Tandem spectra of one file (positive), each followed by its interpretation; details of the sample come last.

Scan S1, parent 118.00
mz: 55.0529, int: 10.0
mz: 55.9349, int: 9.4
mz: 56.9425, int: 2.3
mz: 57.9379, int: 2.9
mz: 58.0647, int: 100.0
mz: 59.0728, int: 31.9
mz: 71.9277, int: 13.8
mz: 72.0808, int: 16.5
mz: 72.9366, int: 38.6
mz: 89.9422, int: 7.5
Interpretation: Reads as inorganic or metal-containing ion. Confidence 0.80. Retention 3.8 min.

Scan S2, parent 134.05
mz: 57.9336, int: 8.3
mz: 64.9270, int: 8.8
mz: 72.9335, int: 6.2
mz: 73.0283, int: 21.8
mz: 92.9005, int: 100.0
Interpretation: Reads as inorganic or metal-containing ion. A better scan would help confirm this. Confidence 0.78. Retention 3.9 min.

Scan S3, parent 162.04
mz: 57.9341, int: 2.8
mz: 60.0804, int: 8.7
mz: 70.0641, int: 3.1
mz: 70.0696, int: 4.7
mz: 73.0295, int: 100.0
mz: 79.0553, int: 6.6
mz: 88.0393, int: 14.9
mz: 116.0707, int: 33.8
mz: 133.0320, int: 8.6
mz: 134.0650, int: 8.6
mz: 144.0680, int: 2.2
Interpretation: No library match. No confident formula. Small ions: 88.0393 C3H6NO2+. Retention 3.8 min.

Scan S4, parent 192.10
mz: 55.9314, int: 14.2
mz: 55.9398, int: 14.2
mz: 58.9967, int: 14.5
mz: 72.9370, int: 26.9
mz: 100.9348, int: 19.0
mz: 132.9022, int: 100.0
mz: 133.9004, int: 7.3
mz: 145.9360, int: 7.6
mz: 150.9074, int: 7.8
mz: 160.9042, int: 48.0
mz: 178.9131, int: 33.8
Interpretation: Reads as inorganic or metal-containing ion. Confidence 0.80. Retention 3.8 min.

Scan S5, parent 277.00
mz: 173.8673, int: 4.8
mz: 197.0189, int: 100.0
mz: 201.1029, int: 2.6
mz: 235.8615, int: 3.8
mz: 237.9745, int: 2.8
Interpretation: Reads as inorganic or metal-containing ion. A better scan would help confirm this. Confidence 0.78. Retention 3.8 min.

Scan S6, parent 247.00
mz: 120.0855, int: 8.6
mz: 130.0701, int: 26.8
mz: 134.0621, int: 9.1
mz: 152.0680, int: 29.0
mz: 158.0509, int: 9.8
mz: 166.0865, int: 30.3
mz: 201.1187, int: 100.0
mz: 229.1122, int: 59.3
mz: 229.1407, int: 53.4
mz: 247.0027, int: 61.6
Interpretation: Reads as inorganic or metal-containing ion. A better scan would help confirm this. Confidence 0.78. Retention 3.8 min.

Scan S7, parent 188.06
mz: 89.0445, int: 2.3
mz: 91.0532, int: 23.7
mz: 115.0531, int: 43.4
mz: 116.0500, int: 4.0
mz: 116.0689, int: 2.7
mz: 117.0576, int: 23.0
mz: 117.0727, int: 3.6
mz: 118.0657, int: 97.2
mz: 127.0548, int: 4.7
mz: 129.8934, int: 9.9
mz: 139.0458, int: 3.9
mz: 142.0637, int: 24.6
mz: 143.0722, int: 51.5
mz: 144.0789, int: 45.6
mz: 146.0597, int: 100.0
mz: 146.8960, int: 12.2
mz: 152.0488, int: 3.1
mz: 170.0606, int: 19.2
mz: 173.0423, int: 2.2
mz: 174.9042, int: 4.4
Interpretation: Reads as inorganic or metal-containing ion. A better scan would help confirm this. Confidence 0.78. Retention 3.8 min.

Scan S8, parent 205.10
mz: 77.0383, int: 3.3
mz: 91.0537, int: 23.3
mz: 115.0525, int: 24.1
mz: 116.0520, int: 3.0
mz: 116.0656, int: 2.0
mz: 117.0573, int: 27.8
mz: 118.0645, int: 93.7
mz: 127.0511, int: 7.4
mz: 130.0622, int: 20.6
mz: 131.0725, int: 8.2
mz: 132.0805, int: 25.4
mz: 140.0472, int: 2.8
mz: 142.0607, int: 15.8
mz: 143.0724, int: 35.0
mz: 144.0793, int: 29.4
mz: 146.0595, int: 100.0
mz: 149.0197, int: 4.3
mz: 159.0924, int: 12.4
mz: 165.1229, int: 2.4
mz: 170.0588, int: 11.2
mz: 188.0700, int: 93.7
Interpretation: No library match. No confident formula. Retention 3.8 min.

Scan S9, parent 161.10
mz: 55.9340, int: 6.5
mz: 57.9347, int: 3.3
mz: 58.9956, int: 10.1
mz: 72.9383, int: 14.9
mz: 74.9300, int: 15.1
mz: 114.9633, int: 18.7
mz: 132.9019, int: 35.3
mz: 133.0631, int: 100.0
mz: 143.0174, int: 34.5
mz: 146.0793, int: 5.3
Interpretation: Reads as inorganic or metal-containing ion. A better scan would help confirm this. Confidence 0.78. Retention 3.8 min.

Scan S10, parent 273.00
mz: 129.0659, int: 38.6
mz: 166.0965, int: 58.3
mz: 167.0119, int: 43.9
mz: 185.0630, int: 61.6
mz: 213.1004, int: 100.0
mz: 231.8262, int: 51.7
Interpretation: Reads as inorganic or metal-containing ion. A better scan would help confirm this. Confidence 0.78. Retention 3.8 min.

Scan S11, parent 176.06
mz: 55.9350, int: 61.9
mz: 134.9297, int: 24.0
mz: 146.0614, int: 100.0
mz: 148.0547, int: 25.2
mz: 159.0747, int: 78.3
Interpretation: Reads as inorganic or metal-containing ion. A better scan would help confirm this. Confidence 0.78. Retention 3.8 min.

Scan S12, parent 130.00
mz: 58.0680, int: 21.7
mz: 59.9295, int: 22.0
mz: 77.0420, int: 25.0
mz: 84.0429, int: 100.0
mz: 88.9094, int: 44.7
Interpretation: Reads as inorganic or metal-containing ion. A better scan would help confirm this. Confidence 0.78. Retention 3.8 min.

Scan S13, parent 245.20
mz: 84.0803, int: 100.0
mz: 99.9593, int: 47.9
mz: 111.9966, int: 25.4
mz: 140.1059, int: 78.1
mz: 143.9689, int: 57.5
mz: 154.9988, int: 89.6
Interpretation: Reads as inorganic or metal-containing ion. A better scan would help confirm this. Confidence 0.78. Retention 3.8 min.

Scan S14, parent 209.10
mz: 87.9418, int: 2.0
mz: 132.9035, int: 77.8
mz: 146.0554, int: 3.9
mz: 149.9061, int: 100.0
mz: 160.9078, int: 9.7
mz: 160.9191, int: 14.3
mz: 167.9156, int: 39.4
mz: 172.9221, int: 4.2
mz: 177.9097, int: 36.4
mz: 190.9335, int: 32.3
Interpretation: Reads as inorganic or metal-containing ion. Confidence 0.80. Retention 3.8 min.

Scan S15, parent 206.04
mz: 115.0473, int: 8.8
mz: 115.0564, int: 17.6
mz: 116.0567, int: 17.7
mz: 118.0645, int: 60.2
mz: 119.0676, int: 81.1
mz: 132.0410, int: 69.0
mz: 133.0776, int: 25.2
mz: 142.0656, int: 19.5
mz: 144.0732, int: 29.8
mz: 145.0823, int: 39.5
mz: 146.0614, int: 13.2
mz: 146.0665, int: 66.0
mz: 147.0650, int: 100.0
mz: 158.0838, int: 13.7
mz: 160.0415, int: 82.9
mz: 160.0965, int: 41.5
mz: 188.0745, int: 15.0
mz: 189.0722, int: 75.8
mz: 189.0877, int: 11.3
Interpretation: Reads as siloxane background ion. A better scan would help confirm this. Confidence 0.93. Retention 3.9 min.

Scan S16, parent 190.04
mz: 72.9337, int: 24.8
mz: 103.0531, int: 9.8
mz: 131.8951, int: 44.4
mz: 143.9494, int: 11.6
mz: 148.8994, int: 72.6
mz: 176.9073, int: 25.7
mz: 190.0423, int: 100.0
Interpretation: Reads as inorganic or metal-containing ion. Confidence 0.80. Retention 3.9 min.

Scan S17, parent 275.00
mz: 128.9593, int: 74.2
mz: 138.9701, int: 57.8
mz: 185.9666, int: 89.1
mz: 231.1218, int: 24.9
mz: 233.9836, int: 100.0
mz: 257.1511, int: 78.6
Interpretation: Reads as inorganic or metal-containing ion. A better scan would help confirm this. Confidence 0.78. Retention 3.8 min.

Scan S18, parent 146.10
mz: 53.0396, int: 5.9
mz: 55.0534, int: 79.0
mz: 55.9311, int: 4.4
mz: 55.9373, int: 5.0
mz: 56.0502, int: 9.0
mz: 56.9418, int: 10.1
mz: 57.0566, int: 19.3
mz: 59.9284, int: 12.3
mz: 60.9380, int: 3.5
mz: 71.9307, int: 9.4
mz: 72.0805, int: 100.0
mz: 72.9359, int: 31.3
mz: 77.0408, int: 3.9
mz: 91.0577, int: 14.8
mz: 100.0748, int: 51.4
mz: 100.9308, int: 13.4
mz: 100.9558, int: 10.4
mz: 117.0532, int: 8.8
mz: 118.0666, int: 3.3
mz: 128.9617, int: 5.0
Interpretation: Reads as inorganic or metal-containing ion. A better scan would help confirm this. Confidence 0.78. Retention 3.8 min.

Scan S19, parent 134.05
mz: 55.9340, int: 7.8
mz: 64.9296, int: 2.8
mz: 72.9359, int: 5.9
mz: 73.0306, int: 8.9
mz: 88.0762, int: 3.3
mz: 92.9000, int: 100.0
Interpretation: Reads as inorganic or metal-containing ion. Confidence 0.80. Retention 3.8 min.

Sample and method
Organism: Mus musculus
MS platform: ABI Sciex 5600 TripleTOF
Run details: genotype: Ahr heterozygous (Ahr+/-); material: serum; treatment: none (chow diet); chromatography: Reversed phase; ACQUITY UPLC BEH C18 (100 x 2.1mm,1.7um)
Study: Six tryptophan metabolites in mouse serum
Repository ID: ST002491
